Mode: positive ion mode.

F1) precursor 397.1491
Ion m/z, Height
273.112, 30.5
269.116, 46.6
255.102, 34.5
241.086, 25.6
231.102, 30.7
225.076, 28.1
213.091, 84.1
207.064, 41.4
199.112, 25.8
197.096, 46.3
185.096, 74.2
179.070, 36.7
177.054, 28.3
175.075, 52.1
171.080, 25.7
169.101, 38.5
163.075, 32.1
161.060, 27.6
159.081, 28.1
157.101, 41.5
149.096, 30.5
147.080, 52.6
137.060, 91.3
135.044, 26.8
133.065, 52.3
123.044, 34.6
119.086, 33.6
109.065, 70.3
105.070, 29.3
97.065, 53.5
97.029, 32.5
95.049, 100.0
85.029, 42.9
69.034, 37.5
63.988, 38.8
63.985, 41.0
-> By mass alone: 157.101 C12H13+, 149.096 C10H13O+, 147.080 C10H11O+, 123.044 C7H7O2+, 119.086 C9H11+, 109.065 C7H9O+, 105.070 C8H9+, 97.065 C6H9O+, 97.029 C5H5O2+, 95.049 C6H7O+, 85.029 C4H5O2+, 69.034 C4H5O+. Eluted at 103 s.

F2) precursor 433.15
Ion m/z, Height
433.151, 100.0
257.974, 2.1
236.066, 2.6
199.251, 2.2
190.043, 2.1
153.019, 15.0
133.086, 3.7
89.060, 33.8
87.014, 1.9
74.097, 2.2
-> By mass alone: 89.060 C4H9O2+. Possible markers: 89.060 (polyethylene glycol unit). Eluted at 103 s.

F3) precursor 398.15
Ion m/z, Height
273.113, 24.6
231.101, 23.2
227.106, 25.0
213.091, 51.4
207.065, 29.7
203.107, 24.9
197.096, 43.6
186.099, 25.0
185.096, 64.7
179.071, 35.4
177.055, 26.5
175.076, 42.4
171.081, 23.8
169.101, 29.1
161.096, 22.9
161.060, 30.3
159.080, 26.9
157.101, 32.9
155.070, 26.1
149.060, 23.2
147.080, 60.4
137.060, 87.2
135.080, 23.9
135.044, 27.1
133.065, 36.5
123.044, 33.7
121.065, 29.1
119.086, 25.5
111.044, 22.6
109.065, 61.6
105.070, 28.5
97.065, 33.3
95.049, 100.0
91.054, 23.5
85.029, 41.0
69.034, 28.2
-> By mass alone: 161.096 C11H13O+, 157.101 C12H13+, 155.070 C8H11O3+, 147.080 C10H11O+, 135.080 C9H11O+, 123.044 C7H7O2+, 121.065 C8H9O+, 119.086 C9H11+, 111.044 C6H7O2+, 109.065 C7H9O+, 105.070 C8H9+, 97.065 C6H9O+, 95.049 C6H7O+, 91.054 C7H7+, 85.029 C4H5O2+, 69.034 C4H5O+. Possible markers: 91.054 (benzyl or tropylium). Eluted at 103 s.

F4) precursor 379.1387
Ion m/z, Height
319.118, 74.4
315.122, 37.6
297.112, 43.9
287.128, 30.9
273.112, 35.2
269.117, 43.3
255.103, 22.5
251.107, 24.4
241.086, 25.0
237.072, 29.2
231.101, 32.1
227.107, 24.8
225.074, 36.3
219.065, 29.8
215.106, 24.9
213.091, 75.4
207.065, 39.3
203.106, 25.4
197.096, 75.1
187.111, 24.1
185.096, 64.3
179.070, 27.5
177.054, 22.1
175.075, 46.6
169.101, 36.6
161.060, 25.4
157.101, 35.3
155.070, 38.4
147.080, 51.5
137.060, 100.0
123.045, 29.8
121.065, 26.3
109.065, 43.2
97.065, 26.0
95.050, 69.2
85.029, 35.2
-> By mass alone: 169.101 C13H13+, 157.101 C12H13+, 155.070 C8H11O3+, 147.080 C10H11O+, 123.045 C7H7O2+, 121.065 C8H9O+, 109.065 C7H9O+, 97.065 C6H9O+, 95.050 C6H7O+, 85.029 C4H5O2+. Eluted at 104 s.

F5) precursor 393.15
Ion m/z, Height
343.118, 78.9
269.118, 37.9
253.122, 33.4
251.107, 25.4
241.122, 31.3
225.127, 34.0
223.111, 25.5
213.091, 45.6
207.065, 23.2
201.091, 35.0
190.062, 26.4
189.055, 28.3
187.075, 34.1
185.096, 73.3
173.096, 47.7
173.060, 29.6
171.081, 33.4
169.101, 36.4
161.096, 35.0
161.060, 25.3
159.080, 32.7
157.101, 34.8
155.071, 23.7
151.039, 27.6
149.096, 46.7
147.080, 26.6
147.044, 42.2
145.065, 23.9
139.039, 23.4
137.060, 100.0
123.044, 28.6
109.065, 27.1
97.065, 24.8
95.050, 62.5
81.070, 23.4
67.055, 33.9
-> Likely calcium adduct ion: CaC15H31NO6S+. Estimated probability 0.58. Eluted at 104 s.

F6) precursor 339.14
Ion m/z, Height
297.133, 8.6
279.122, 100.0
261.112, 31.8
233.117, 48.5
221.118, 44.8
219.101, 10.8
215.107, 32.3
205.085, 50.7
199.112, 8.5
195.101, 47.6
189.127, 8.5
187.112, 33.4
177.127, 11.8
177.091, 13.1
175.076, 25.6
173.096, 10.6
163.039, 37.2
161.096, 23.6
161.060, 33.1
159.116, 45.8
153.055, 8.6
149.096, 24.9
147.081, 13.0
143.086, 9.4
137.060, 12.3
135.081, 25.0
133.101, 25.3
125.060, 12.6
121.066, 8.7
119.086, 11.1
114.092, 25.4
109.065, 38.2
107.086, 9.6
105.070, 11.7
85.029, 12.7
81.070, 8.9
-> By mass alone: 153.055 C8H9O3+, 149.096 C10H13O+, 143.086 C11H11+, 137.060 C8H9O2+, 135.081 C9H11O+, 125.060 C7H9O2+, 119.086 C9H11+, 114.092 C6H12NO+, 109.065 C7H9O+, 107.086 C8H11+, 105.070 C8H9+, 85.029 C4H5O2+, 81.070 C6H9+. Eluted at 105 s.

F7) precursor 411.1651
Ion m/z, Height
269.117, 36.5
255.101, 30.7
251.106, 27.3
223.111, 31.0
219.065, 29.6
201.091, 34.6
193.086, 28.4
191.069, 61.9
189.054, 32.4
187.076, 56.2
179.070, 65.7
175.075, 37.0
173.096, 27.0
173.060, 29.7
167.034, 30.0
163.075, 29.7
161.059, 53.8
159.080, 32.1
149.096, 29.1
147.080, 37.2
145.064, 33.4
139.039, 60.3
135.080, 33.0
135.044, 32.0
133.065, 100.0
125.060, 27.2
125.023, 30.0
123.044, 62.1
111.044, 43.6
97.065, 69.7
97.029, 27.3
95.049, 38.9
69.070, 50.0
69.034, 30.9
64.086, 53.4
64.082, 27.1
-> By mass alone: 139.039 C7H7O3+, 125.060 C7H9O2+, 125.023 C6H5O3+, 123.044 C7H7O2+, 111.044 C6H7O2+, 97.065 C6H9O+, 97.029 C5H5O2+, 95.049 C6H7O+, 69.070 C5H9+, 69.034 C4H5O+. Eluted at 106 s.

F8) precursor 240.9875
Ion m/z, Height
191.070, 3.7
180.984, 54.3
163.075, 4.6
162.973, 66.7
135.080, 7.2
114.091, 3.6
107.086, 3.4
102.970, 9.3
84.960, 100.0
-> Likely inorganic or metal-containing ion. Estimated probability 0.80. Eluted at 107 s.

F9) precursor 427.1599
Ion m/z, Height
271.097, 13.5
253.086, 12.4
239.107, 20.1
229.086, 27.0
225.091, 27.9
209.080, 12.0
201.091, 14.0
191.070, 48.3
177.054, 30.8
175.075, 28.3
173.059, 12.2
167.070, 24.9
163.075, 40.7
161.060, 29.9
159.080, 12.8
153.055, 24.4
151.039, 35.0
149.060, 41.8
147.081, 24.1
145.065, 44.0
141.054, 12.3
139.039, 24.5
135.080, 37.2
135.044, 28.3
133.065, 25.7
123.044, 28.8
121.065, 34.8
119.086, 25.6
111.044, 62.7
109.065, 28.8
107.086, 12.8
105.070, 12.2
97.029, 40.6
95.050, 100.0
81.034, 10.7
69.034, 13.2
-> By mass alone: 153.055 C8H9O3+, 151.039 C8H7O3+, 145.065 C10H9O+, 141.054 C7H9O3+, 139.039 C7H7O3+, 135.080 C9H11O+, 123.044 C7H7O2+, 121.065 C8H9O+, 119.086 C9H11+, 111.044 C6H7O2+, 109.065 C7H9O+, 107.086 C8H11+, 105.070 C8H9+, 97.029 C5H5O2+, 95.050 C6H7O+, 81.034 C5H5O+, 69.034 C4H5O+. Eluted at 108 s.

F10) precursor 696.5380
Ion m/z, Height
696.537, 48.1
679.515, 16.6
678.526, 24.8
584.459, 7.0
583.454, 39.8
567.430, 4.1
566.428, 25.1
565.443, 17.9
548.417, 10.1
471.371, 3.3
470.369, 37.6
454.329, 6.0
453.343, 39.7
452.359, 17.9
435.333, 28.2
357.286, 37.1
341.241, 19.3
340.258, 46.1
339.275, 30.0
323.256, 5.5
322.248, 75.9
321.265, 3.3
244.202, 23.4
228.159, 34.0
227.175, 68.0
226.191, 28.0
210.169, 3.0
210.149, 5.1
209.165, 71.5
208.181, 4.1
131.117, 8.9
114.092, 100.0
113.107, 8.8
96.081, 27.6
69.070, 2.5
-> By mass alone: 114.092 C6H12NO+, 113.107 C6H13N2+, 96.081 C6H10N+. Eluted at 108 s.

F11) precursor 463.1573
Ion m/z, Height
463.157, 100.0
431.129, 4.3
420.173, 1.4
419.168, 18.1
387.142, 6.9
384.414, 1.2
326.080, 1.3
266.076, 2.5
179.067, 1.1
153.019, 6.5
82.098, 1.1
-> Not annotated. Eluted at 108 s.

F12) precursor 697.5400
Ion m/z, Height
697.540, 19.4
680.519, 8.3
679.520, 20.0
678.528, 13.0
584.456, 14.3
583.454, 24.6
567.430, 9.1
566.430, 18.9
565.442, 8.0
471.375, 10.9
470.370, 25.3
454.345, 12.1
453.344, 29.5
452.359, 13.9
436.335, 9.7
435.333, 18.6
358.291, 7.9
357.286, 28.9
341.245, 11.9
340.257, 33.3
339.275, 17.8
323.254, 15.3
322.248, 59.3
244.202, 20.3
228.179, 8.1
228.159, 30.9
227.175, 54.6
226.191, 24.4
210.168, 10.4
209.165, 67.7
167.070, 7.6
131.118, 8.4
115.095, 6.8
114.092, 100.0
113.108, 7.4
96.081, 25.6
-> Ion formula probably C36H70N7O6+. What was isolated is the M+1 isotope of that ion. Estimated probability 0.71. Eluted at 108 s.

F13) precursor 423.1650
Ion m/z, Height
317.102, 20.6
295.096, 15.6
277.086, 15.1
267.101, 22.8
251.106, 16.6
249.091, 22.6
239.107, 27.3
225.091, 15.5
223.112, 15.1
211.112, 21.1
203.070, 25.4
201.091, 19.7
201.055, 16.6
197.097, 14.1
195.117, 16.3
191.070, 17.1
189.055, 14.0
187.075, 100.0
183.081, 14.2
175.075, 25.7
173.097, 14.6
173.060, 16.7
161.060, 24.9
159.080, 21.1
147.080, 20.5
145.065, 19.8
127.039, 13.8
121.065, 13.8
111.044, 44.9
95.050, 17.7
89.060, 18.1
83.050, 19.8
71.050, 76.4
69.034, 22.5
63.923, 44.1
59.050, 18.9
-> By mass alone: 159.080 C11H11O+, 147.080 C10H11O+, 127.039 C6H7O3+, 121.065 C8H9O+, 111.044 C6H7O2+, 95.050 C6H7O+, 89.060 C4H9O2+, 83.050 C5H7O+, 69.034 C4H5O+. Possible markers: 89.060 (polyethylene glycol unit). Eluted at 109 s.

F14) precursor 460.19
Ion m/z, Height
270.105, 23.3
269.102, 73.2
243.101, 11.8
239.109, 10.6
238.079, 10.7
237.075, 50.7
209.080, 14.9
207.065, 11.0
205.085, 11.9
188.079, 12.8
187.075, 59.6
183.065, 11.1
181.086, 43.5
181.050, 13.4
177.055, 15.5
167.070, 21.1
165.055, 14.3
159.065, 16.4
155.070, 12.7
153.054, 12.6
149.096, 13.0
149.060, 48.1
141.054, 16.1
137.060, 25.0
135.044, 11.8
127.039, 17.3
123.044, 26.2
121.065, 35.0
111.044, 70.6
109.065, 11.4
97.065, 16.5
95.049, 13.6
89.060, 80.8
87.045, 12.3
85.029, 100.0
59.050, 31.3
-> By mass alone: 159.065 C7H11O4+, 155.070 C8H11O3+, 153.054 C8H9O3+, 141.054 C7H9O3+, 127.039 C6H7O3+, 123.044 C7H7O2+, 121.065 C8H9O+, 111.044 C6H7O2+, 109.065 C7H9O+, 97.065 C6H9O+, 95.049 C6H7O+, 89.060 C4H9O2+, 87.045 C4H7O2+, 85.029 C4H5O2+. Possible markers: 89.060 (polyethylene glycol unit). Eluted at 109 s.

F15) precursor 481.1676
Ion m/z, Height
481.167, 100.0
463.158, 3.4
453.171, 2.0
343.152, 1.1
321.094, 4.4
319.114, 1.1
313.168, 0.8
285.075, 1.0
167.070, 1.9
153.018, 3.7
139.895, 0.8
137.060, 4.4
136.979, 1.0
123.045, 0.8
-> By mass alone: 123.045 C7H7O2+. Eluted at 109 s.

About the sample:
Source: Euphorbiaceae
MS platform: Q-Exactive Plus
Preparation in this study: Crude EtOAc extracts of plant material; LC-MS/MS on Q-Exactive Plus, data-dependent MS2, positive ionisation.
Material: plant crude extract
Extract: ethyl acetate
Setting: New Caledonia
Method: Q-Exactive Plus, ddMS2, positive mode
Project: New Caledonian Euphorbiaceae part2
Repository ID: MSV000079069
